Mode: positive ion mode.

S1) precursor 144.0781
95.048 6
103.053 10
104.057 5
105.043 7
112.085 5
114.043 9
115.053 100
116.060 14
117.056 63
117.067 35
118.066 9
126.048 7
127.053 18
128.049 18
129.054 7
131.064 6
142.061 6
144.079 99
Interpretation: Precursor loses HCN to 117.067. Low-mass fragments fit 127.053 C10H7+, 115.053 C9H7+, 103.053 C8H7+. Retention time: 1.7 min.

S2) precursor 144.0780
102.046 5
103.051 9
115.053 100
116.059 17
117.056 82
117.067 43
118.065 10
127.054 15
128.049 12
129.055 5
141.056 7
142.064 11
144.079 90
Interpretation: Precursor loses HCN to 117.067. Low-mass fragments fit 128.049 C9H6N+, 115.053 C9H7+. Retention time: 1.7 min.

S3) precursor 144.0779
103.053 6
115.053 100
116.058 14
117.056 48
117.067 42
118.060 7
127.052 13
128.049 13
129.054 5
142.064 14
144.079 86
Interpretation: Precursor loses NH3 to 127.052, HCN to 117.067. Low-mass fragments fit 142.064 C10H8N+, 115.053 C9H7+. Retention time: 1.7 min.

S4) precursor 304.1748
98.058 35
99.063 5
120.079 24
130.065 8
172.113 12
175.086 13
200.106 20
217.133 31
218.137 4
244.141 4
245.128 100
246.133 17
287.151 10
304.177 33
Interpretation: Likely N=C(N)NCCCC1NC(=O)C(Cc2ccccc2)NC1=O or a close isomer (C15H21N5O2, [M+H]+). Likely class: Carboxylic acids and derivatives. Retention time: 1.8 min.
Chance of each structure for C15H21N5O2 [M+H]+: N=C(N)NCCCC1NC(=O)C(Cc2ccccc2)NC1=O, p=0.73 | not listed, p=0.27
Annotated peaks: 304.177: C15H22N5O2+ (precursor) | 245.128: C14H17N2O2+ loss of CH5N3 | 217.133: C13H17N2O+ loss of C2H5N3O | 200.106: C13H14NO+ loss of C2H8N4O | 175.086: C10H11N2O+ loss of C5H11N3O | 130.065: C9H8N+ loss of C6H14N4O2 | 120.079: C8H10N+ loss of C7H12N4O2

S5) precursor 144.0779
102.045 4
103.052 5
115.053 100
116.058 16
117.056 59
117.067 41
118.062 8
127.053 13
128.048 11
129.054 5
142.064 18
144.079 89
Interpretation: Precursor loses HCN to 117.067. Low-mass fragments fit 142.064 C10H8N+, 128.048 C9H6N+, 127.053 C10H7+, 115.053 C9H7+. Retention time: 1.8 min.

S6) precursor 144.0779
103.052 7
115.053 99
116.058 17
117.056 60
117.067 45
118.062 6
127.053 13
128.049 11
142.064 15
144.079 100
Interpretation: Precursor loses HCN to 117.067. Low-mass fragments fit 142.064 C10H8N+, 127.053 C10H7+, 115.053 C9H7+. Retention time: 1.8 min.

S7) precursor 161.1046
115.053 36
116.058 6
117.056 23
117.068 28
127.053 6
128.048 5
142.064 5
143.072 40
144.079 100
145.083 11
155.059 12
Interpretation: Low-mass fragments fit 144.079 C10H10N+, 115.053 C9H7+. Retention time: 1.8 min.

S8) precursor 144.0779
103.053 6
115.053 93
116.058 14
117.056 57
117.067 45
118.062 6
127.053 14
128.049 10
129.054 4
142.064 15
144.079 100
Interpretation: Precursor loses HCN to 117.067. Low-mass fragments fit 142.064 C10H8N+, 127.053 C10H7+, 115.053 C9H7+. Retention time: 1.9 min.

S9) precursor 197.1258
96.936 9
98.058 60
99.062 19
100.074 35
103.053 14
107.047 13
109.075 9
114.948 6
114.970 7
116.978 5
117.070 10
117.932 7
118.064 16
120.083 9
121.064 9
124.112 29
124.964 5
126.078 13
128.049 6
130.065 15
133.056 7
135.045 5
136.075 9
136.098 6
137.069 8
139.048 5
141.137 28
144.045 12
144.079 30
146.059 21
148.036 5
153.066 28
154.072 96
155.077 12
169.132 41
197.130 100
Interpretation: Low-mass fragments fit 141.137 C8H17N2+, 121.064 C8H9O+, 109.075 C6H9N2+. Retention time: 2.3 min.

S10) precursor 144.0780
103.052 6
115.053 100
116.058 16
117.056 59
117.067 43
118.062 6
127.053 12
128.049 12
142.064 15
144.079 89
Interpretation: Precursor loses HCN to 117.067. Low-mass fragments fit 142.064 C10H8N+, 127.053 C10H7+, 115.053 C9H7+. Retention time: 2.3 min.

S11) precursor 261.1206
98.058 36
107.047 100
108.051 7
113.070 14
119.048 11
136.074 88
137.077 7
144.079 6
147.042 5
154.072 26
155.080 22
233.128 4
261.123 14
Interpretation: Likely cyclo(tyrosyl-prolyl), O=C1NC(Cc2ccc(O)cc2)C(=O)N2CCCC12 or a close isomer (C14H16N2O3, [M+H]+). Likely class: Carboxylic acids and derivatives. Retention time: 2.4 min.
Chance of each structure for C14H16N2O3 [M+H]+: cyclo(tyrosyl-prolyl), O=C1NC(Cc2ccc(O)cc2)C(=O)N2CCCC12, p=0.84 | not listed, p=0.16
Annotated peaks: 261.123: C14H17N2O3+ (precursor) | 233.128: C13H17N2O2+ loss of CO | 155.080: C7H11N2O2+ loss of C7H6O | 154.072: C7H10N2O2+• | 147.042: C9H7O2+ loss of C5H10N2O | 136.074: C8H10NO+ loss of C6H7NO2 | 119.048: C8H7O+ loss of C6H10N2O2 | 113.070: C5H9N2O+ loss of C9H8O2 | 107.047: C7H7O+ loss of C7H10N2O2

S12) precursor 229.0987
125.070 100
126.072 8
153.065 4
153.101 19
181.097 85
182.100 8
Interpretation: Tentative composition C10H17N2O2S+. This spectrum alone may not be enough to confirm it. Retention time: 3.2 min.
Chance of each structure for C10H16N2O2S [M+H]+: cyclo(methionylpropyl), CSCCC1NC(=O)C2CCCN2C1=O, p=0.38 | not listed, p=0.62
Annotated peaks: 153.101: C8H13N2O+ loss of C2H4OS | 153.065: C7H9N2O2+ loss of C3H8S | 125.070: C6H9N2O+ loss of C4H8OS

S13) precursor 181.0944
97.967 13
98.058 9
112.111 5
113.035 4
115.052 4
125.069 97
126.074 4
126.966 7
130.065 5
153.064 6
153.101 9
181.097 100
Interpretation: Low-mass fragments fit 112.111 C7H14N+. Retention time: 3.3 min.

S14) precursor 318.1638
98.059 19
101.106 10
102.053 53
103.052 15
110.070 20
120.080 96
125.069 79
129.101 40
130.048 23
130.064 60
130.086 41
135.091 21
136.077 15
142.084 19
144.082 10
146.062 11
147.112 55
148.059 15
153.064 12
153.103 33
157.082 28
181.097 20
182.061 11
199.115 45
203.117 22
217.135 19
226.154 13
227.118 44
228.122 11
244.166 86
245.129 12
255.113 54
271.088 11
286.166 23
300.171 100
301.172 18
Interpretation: Tentative composition C13H24N3O6+. Retention time: 3.3 min.

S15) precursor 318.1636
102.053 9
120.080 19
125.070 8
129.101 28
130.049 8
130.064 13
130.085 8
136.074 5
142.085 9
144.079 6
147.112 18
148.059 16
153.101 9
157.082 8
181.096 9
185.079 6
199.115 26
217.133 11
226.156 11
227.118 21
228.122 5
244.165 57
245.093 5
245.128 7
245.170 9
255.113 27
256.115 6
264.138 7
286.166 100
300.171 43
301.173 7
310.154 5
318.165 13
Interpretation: Tentative composition C13H24N3O6+. This spectrum alone may not be enough to confirm it. Retention time: 3.3 min.

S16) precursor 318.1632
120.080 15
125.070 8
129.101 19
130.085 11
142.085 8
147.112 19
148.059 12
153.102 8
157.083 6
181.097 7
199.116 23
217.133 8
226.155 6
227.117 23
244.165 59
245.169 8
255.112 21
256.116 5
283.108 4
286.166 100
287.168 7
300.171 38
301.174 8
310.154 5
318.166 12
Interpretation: Low-mass fragments fit 153.102 C8H13N2O+, 147.112 C6H15N2O2+, 120.080 C8H10N+. Often a marker: 120.080 (phenylalanine immonium); isomers are possible. Retention time: 3.3 min.

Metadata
Organism: Xenorhabdus
MS platform: impact
Study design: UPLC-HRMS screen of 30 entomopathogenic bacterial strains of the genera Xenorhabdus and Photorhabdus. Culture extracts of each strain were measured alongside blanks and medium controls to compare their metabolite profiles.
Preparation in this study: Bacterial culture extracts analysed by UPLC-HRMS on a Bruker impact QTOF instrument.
Study: Xenorhabdus Photorhabdus GoetheUni
Repository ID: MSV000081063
